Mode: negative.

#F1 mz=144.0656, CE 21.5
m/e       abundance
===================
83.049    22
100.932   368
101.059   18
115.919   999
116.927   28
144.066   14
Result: Likely inorganic or metal-containing ion. Elutes at 13.7 min.

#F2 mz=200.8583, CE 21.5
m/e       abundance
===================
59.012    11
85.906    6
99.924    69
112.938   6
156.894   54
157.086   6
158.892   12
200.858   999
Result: Likely inorganic or metal-containing ion. Elutes at 13.7 min.

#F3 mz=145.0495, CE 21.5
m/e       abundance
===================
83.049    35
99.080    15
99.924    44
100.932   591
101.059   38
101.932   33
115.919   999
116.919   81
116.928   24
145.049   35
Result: Likely inorganic or metal-containing ion. The spectrum may be mixed. Elutes at 13.7 min.

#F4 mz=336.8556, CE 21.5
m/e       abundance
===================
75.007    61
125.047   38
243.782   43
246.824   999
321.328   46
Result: Likely inorganic or metal-containing ion. Elutes at 13.7 min.

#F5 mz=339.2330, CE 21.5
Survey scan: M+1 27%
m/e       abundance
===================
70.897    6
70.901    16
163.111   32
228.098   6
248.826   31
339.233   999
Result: Composition C23H31O2-; not identified further. A better scan would help confirm this. Elutes at 13.6 min.

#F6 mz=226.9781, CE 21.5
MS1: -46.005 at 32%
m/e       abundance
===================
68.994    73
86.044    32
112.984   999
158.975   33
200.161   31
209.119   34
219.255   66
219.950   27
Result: Likely inorganic or metal-containing ion. A better scan would help confirm this. Elutes at 13.7 min.

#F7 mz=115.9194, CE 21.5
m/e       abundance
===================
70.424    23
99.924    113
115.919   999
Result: Likely inorganic or metal-containing ion. A better scan would help confirm this. Elutes at 13.7 min.

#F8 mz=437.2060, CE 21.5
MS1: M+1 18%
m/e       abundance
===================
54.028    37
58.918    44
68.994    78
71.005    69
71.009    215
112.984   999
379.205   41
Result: Tentative composition C23H30N2NaO5-. This ion alone may not settle the call. Elutes at 13.7 min.

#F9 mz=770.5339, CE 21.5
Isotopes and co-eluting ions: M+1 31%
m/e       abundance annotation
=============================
80.922    34
248.270   36
255.233   245       C16H31O2-
279.233   980       C18H31O2-
461.133   40
508.304   56        C24H47NO8P-
770.534   999       precursor
Result: Probably PS O-36:3, C42H78NO9P, as [M-H]-. Elutes at 13.7 min.

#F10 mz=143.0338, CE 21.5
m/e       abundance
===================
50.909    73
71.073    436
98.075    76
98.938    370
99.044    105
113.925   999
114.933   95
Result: Likely inorganic or metal-containing ion. The spectrum may be mixed. Elutes at 13.7 min.

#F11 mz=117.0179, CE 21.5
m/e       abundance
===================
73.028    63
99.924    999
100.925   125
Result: Likely inorganic or metal-containing ion. The spectrum may be mixed. Elutes at 13.7 min.

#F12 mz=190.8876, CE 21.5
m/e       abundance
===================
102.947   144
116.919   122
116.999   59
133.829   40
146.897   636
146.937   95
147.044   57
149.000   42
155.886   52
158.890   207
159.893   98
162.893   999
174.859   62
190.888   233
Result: Likely inorganic or metal-containing ion. The spectrum may be mixed. Elutes at 13.7 min.

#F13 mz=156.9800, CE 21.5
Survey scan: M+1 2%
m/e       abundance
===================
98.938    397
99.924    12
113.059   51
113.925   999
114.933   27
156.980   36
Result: Likely inorganic or metal-containing ion. Elutes at 13.6 min.

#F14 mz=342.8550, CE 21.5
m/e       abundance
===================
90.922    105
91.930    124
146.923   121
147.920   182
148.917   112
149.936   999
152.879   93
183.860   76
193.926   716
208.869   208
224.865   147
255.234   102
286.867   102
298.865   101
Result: Likely inorganic or metal-containing ion. Elutes at 13.7 min.

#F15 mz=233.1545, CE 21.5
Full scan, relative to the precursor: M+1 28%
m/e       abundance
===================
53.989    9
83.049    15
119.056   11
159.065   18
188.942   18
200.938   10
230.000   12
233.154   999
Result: Tentative composition C15H21O2-. A better scan would help confirm this. Elutes at 13.7 min.

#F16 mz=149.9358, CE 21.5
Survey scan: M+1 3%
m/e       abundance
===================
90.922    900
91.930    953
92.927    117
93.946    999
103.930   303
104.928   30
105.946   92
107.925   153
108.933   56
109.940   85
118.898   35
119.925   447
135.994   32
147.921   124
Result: Likely inorganic or metal-containing ion. Elutes at 13.7 min.

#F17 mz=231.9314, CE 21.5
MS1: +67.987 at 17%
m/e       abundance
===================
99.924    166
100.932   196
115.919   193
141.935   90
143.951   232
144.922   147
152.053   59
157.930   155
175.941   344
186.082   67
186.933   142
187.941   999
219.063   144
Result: Likely inorganic or metal-containing ion. Elutes at 13.7 min.

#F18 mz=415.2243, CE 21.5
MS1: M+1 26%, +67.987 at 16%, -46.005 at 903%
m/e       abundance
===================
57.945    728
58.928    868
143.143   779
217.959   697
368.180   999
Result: Tentative composition C23H31N2O5-. A better scan would help confirm this. Some main peaks are unassigned, so the spectrum may be mixed. Elutes at 13.7 min.

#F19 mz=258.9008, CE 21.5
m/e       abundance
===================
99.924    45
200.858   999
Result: Likely inorganic or metal-containing ion. A better scan would help confirm this. Elutes at 13.6 min.

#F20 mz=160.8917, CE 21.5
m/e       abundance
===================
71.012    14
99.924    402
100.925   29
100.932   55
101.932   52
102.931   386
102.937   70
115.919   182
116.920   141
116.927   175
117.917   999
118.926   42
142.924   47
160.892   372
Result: Likely inorganic or metal-containing ion. The spectrum may be mixed. Elutes at 13.7 min.

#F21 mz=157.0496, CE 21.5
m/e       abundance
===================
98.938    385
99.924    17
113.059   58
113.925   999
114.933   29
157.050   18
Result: Likely inorganic or metal-containing ion. The spectrum may be mixed. Elutes at 13.7 min.

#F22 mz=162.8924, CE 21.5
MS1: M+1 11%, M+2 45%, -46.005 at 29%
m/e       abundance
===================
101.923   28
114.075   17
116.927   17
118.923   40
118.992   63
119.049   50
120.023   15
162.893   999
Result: Likely inorganic or metal-containing ion. A better scan would help confirm this. Elutes at 13.7 min.

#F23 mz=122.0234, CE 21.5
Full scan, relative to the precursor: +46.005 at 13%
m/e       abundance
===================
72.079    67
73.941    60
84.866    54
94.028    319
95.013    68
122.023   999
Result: Losses from the precursor: HCN to 95.013, CO to 94.028. Elutes at 13.7 min.

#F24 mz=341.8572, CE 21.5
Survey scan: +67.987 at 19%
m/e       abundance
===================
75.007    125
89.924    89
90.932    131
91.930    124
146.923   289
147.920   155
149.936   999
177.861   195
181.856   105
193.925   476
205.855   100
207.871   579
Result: Likely inorganic or metal-containing ion. Elutes at 13.7 min.

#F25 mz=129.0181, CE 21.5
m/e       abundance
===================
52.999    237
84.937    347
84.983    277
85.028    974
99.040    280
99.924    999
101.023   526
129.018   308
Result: Likely inorganic or metal-containing ion. The spectrum may be mixed. Elutes at 13.7 min.

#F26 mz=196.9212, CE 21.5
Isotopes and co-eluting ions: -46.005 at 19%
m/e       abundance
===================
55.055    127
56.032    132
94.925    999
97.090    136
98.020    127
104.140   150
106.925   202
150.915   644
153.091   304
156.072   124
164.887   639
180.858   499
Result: Likely inorganic or metal-containing ion. Elutes at 13.7 min.

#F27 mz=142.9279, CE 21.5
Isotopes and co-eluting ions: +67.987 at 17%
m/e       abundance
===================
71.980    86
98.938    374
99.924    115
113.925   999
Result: Likely inorganic or metal-containing ion. Elutes at 13.7 min.

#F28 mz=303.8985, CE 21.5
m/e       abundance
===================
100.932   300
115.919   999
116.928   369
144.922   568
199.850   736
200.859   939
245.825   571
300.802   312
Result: Likely inorganic or metal-containing ion. Elutes at 13.7 min.

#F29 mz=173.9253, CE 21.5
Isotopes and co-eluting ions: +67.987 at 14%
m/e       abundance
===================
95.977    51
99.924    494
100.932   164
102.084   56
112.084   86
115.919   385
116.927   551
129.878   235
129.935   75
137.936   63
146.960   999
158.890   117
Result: Likely inorganic or metal-containing ion. Elutes at 13.7 min.

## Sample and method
Species: Solanum lycopersicum
MS platform: Thermo Q Exactive Plus Orbitrap
Extract: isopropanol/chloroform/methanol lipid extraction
Method: C30 reversed phase, negative mode
Treatment: control (no waterlogging)
Material: roots
Strain: Moneymaker
Run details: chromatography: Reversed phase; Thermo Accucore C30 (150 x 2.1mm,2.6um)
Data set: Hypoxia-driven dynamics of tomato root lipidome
